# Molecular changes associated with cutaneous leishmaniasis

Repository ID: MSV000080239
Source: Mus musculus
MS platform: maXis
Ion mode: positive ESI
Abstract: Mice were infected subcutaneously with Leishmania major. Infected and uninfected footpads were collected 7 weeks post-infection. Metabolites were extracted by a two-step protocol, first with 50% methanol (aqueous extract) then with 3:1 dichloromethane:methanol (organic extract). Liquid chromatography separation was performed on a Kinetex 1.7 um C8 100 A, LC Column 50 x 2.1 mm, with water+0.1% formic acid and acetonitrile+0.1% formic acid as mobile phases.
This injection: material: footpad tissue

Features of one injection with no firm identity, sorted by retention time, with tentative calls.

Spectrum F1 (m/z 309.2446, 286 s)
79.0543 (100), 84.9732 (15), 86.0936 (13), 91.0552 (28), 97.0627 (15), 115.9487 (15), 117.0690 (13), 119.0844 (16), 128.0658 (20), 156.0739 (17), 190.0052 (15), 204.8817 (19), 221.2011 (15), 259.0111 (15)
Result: Best ion formula, uncertain: C19H33O3+. Some main peaks are unassigned, so the spectrum may be mixed.

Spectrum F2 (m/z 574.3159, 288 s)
79.0542 (42, C6H7+), 81.0703 (82, C6H9+), 88.0395 (28, C3H6NO2+), 91.0551 (96, C7H7+), 93.0705 (32, C7H9+), 95.0855 (40, C7H11+), 98.9833 (100, H4O4P+), 105.0693 (33, C8H9+), 107.0850 (22, C8H11+), 124.9994 (41, C2H6O4P+), 131.0827 (21), 173.0224 (23), 184.0771 (38, C12H10NO+), 389.3021 (44)
Result: A weak lead: LPS 22:4, C28H48NO9P, [M+H]+. Estimated probability 0.50.

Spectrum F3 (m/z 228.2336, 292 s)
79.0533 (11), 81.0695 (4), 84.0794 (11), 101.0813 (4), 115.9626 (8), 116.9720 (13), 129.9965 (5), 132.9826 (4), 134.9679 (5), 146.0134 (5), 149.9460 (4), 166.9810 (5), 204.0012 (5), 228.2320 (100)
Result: Best ion formula, uncertain: C14H30NO+.
